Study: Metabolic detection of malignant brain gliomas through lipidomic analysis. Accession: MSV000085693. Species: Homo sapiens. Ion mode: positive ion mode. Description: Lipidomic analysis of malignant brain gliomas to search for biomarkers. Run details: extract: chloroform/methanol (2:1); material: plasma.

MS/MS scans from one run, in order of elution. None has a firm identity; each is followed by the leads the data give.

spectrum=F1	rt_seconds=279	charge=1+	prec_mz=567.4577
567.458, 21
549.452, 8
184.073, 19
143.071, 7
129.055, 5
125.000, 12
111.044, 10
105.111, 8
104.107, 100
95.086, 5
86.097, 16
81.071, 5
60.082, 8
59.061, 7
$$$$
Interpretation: Fragments with one fitting formula: 104.107 C5H14NO+, 95.086 C7H11+, 86.097 C5H12N+, 81.071 C6H9+, 60.082 C3H10N+, 59.061 C2H7N2+.

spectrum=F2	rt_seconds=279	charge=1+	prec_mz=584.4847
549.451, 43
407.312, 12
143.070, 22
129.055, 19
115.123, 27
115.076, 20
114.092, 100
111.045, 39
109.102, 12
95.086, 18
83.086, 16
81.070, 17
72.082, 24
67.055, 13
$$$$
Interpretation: Tentative composition C34H66NO6+. A better scan would help confirm this. Estimated probability 0.68.
Annotated peaks: 67.055: C5H7+; 81.070: C6H9+; 83.086: C6H11+; 95.086: C7H11+; 109.102: C8H13+; 111.045: C6H7O2+; 115.076: C6H11O2+; 129.055: C6H9O3+; 143.070: C7H11O3+; 549.451: C34H61O5+ loss of H2O + NH3

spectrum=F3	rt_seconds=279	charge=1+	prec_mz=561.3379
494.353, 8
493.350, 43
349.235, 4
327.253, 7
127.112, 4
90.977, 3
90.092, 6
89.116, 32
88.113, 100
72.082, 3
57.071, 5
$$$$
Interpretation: Fragments with one fitting formula: 90.092 C4H12NO+, 88.113 C5H14N+.

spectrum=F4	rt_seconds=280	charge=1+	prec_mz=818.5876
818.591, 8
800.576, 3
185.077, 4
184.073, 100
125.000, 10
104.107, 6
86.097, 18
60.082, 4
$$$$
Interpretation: Tentatively the lipid PC 36:2;O2 (C44H84NO10P, [M+H]+). Estimated probability 0.68.
Annotated peaks: 86.097: C5H12N+; 104.107: C5H14NO+; 125.000: C2H6O4P+; 818.591: C44H85NO10P+ (precursor)

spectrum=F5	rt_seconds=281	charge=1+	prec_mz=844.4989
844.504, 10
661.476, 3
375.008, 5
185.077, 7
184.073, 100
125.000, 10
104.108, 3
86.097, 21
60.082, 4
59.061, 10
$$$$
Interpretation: Fragments with one fitting formula: 86.097 C5H12N+, 59.061 C2H7N2+.

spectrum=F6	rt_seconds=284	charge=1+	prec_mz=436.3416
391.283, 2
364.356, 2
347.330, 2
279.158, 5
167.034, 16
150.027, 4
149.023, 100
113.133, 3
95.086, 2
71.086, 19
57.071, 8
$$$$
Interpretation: C26H46NO4+; most likely C26H42O4 as [M+NH4]+. No structure assigned. Likely class: Benzene and substituted derivatives. Estimated probability 0.92.
Annotated peaks: 57.071: C4H9+; 71.086: C5H11+; 149.023: C8H5O3+; 167.034: C8H7O4+; 279.158: C16H23O4+
Chance of each structure for C26H42O4 [M+NH4]+: Dinonyl phthalate, CCCCCCCCCOC(=O)c1ccccc1C(=O)OCCCCCCCCC 11%; Octyl decyl phthalate, CCCCCCCCCCOC(=O)c1ccccc1C(=O)OCCCCCCCC 5%; 1-O-heptyl 2-O-undecyl benzene-1,2-dicarboxylate, CCCCCCCCCCCOC(=O)c1ccccc1C(=O)OCCCCCCC 4%; bis(2-ethylheptyl) benzene-1,2-dicarboxylate, CCCCCC(CC)COC(=O)c1ccccc1C(=O)OCC(CC)CCCCC 3%; not listed 77%

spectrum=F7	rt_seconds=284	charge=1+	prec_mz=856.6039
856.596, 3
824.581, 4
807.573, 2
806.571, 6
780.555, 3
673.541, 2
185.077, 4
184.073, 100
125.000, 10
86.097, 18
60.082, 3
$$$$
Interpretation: Tentative composition C45H88NNaO10P+. Likely class: Glycerophospholipids. Another ion of the same compound would help confirm this. Estimated probability 0.83.
Annotated peaks: 86.097: C5H12N+

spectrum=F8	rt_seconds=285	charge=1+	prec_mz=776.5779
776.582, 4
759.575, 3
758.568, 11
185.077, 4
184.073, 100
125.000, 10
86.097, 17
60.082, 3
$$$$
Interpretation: C42H83NO9P+; most likely C42H82NO9P as [M+H]+. No structure assigned. Likely class: Glycerophospholipids. Estimated probability 0.85.
Annotated peaks: 86.097: C5H12N+; 125.000: C2H6O4P+; 758.568: C42H81NO8P+ loss of H2O; 776.582: C42H83NO9P+ (precursor)

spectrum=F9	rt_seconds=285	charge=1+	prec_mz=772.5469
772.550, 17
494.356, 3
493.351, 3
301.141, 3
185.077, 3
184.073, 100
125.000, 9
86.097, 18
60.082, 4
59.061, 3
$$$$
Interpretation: Probably PC 34:3;O, C42H78NO9P, as [M+H]+. Estimated probability 0.87.
Annotated peaks: 86.097: C5H12N+; 125.000: C2H6O4P+; 772.550: C42H79NO9P+ (precursor)

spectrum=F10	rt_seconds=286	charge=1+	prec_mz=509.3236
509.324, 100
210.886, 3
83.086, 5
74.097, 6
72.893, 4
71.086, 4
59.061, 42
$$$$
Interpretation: The ion is C27H50KO6+. Another ion of the same compound would help confirm this.

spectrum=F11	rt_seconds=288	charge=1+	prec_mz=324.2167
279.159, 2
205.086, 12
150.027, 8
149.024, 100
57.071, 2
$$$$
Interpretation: [M+NH4]+ of C18H26O4; a weak lead is 2-O-(3-methylbutyl) 1-O-pentyl benzene-1,2-dicarboxylate, CCCCCOC(=O)c1ccccc1C(=O)OCCC(C)C or something close to it. Likely class: Benzene and substituted derivatives. Estimated probability 0.51.
Annotated peaks: 149.024: C8H5O3+

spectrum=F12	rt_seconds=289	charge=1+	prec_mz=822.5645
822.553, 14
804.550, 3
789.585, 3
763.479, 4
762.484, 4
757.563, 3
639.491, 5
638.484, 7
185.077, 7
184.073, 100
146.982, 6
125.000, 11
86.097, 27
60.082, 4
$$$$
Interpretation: C46H81NO9P+; most likely C46H80NO9P as [M+H]+. No structure assigned. Likely class: Glycerophospholipids. Estimated probability 0.89.
Annotated peaks: 86.097: C5H12N+; 125.000: C2H6O4P+; 638.484: C40H64NO5+; 639.491: C41H68O3P+

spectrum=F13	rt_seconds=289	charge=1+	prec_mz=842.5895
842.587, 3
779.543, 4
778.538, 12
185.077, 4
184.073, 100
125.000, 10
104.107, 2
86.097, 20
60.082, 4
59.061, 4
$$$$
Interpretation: Tentatively the lipid PC 38:4;O2 (C46H84NO10P, [M+H]+). Estimated probability 0.67.
Annotated peaks: 86.097: C5H12N+; 125.000: C2H6O4P+; 778.538: C44H77NO8P+ loss of C2H8O2; 842.587: C46H85NO10P+ (precursor)

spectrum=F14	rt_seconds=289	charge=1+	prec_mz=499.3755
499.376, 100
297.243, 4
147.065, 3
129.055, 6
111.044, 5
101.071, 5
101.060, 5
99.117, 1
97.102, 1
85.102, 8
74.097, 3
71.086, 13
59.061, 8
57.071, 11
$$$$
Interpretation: Fragments with one fitting formula: 101.071 C4H9N2O+, 99.117 C7H15+, 97.102 C7H13+, 85.102 C6H13+, 74.097 C4H12N+, 71.086 C5H11+, 59.061 C2H7N2+, 57.071 C4H9+. Tentative formulas, best first: C27H51N2O6+ (90% of fragment height).

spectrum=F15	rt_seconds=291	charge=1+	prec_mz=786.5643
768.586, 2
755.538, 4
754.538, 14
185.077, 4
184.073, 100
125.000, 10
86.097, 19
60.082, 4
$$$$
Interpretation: Tentative composition C43H81NO9P+.
Annotated peaks: 86.097: C5H12N+; 125.000: C2H6O4P+; 754.538: C42H77NO8P+ loss of CH4O

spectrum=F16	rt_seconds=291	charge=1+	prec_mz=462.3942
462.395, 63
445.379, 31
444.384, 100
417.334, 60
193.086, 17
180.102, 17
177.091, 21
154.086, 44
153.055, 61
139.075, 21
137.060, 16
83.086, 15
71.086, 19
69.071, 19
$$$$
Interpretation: Tentative composition C29H52NO3+. Estimated probability 0.78.
Annotated peaks: 69.071: C5H9+; 71.086: C5H11+; 83.086: C6H11+; 137.060: C8H9O2+; 139.075: C8H11O2+; 153.055: C8H9O3+; 154.086: C8H12NO2+; 177.091: C11H13O2+; 180.102: C10H14NO2+; 193.086: C11H13O3+; 444.384: C29H50NO2+ loss of H2O; 462.395: C29H52NO3+ (precursor)

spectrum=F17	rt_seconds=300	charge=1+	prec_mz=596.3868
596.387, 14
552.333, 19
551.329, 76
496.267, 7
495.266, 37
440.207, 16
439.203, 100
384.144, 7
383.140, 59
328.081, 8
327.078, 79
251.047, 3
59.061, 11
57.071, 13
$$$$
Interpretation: Precursor loses C2H7N to 551.329. Fragments with one fitting formula: 59.061 C2H7N2+, 57.071 C4H9+.

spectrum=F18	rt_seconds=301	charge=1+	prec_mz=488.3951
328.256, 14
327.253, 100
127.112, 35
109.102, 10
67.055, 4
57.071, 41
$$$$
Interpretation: Tentative composition C27H54NO6+.
Annotated peaks: 57.071: C4H9+; 67.055: C5H7+; 109.102: C8H13+; 127.112: C8H15O+; 327.253: C19H35O4+

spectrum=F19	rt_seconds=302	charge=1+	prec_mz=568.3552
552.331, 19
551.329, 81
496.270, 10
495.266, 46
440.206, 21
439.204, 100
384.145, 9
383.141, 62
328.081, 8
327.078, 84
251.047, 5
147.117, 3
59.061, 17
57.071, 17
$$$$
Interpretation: C34H51NO4P+; most likely C34H47O4P as [M+NH4]+. No structure assigned. Likely class: Organic phosphoric acids and derivatives. Estimated probability 0.89.
Annotated peaks: 57.071: C4H9+; 251.047: C12H12O4P+; 327.078: C18H16O4P+; 383.141: C22H24O4P+; 439.204: C26H32O4P+; 495.266: C30H40O4P+ loss of C4H11N; 551.329: C34H48O4P+ loss of NH3
Chance of each structure for C34H47O4P [M+NH4]+: bis(2,4-ditert-butylphenyl) phenyl phosphate, CC(C)(C)c1ccc(OP(=O)(Oc2ccccc2)Oc2ccc(C(C)(C)C)cc2C(C)(C)C)c(C(C)(C)C)c1 44%; CC(C)(C)c1ccc(OP(=O)(Oc2ccc(C(C)(C)C)cc2)Oc2ccc(C(C)(C)C)cc2C(C)(C)C)cc1 (in silico) 4%; not listed 52%

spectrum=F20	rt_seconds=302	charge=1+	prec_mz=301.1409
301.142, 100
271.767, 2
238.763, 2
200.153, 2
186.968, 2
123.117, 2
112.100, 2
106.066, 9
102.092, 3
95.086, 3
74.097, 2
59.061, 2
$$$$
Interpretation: Fragments with one fitting formula: 123.117 C9H15+, 106.066 C7H8N+, 95.086 C7H11+, 74.097 C4H12N+, 59.061 C2H7N2+. Tentative formulas, best first: C14H17N6O2+ (69% of fragment height).

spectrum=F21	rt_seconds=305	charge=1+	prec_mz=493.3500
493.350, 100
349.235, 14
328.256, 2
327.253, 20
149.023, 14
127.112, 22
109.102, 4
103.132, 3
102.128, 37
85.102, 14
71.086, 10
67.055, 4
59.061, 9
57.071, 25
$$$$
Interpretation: The ion is C27H50NaO6+. Likely class: Glycerolipids. Estimated probability 0.99.
Annotated peaks: 57.071: C4H9+; 67.055: C5H7+; 71.086: C5H11+; 85.102: C6H13+; 109.102: C8H13+; 127.112: C8H15O+; 149.023: C8H5O3+; 349.235: C19H34NaO4+; 493.350: C27H50NaO6+ (precursor)

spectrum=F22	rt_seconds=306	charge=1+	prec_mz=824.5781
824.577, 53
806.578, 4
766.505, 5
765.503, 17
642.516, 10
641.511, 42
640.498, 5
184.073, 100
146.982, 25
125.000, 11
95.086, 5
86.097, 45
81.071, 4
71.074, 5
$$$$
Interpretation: Probably PC 38:5;O, C46H82NO9P, as [M+H]+. A better scan would help confirm this. Estimated probability 0.87.
Annotated peaks: 81.071: C6H9+; 86.097: C5H12N+; 95.086: C7H11+; 125.000: C2H6O4P+; 806.578: C46H81NO8P+ loss of H2O; 824.577: C46H83NO9P+ (precursor)

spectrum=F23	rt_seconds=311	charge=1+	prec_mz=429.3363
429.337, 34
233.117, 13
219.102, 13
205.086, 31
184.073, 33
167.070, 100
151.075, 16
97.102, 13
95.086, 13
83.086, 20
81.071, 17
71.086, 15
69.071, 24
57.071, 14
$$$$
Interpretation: Fragments with one fitting formula: 97.102 C7H13+, 95.086 C7H11+, 83.086 C6H11+, 81.071 C6H9+, 71.086 C5H11+, 69.071 C5H9+, 57.071 C4H9+.

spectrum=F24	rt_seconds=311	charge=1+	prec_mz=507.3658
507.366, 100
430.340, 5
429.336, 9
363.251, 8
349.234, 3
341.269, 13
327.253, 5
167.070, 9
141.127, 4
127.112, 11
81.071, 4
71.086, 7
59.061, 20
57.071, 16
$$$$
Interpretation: The ion is C28H52NaO6+. Likely class: Glycerolipids. Estimated probability 0.98.
Annotated peaks: 57.071: C4H9+; 71.086: C5H11+; 81.071: C6H9+; 127.112: C8H15O+; 141.127: C9H17O+; 167.070: C9H11O3+; 349.234: C19H34NaO4+; 363.251: C20H36NaO4+; 507.366: C28H52NaO6+ (precursor)

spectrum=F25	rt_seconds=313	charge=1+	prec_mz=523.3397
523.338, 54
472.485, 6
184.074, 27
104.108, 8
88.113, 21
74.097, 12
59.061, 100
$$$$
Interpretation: The ion is C28H52KO6+. Another ion of the same compound would help confirm this. Much of the strong signal is not assigned to this ion.

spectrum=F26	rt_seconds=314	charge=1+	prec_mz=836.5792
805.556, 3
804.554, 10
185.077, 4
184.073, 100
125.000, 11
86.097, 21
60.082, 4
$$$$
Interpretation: Tentative composition C47H83NO9P+.
Annotated peaks: 86.097: C5H12N+; 125.000: C2H6O4P+; 804.554: C46H79NO8P+ loss of CH4O

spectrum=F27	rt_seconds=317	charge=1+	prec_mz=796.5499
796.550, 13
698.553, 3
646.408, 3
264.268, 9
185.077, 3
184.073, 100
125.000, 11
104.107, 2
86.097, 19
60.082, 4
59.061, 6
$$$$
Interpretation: C44H79NO9P+; most likely C44H78NO9P as [M+H]+. No structure assigned. Likely class: Glycerophospholipids. Estimated probability 0.79.
Annotated peaks: 60.082: C3H10N+; 86.097: C5H12N+; 125.000: C2H6O4P+; 264.268: C18H34N+; 796.550: C44H79NO9P+ (precursor)

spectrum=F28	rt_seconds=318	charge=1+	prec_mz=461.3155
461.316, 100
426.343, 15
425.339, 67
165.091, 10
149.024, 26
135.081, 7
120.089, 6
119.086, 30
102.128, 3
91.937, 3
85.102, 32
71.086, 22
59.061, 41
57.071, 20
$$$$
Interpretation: Precursor loses HCl to 425.339. Fragments with one fitting formula: 119.086 C9H11+, 85.102 C6H13+, 71.086 C5H11+, 59.061 C2H7N2+, 57.071 C4H9+.

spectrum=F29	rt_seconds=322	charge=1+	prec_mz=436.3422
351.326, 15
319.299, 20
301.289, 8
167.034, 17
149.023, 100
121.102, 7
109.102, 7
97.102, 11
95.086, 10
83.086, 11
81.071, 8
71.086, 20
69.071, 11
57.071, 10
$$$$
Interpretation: C26H46NO4+; most likely C26H42O4 as [M+NH4]+. No structure assigned. Likely class: Benzene and substituted derivatives. Estimated probability 0.87.
Annotated peaks: 57.071: C4H9+; 69.071: C5H9+; 71.086: C5H11+; 81.071: C6H9+; 83.086: C6H11+; 95.086: C7H11+; 97.102: C7H13+; 109.102: C8H13+; 121.102: C9H13+; 149.023: C8H5O3+; 167.034: C8H7O4+; 301.289: C22H37+; 319.299: C22H39O+; 351.326: C23H43O2+ loss of C3H3NO2
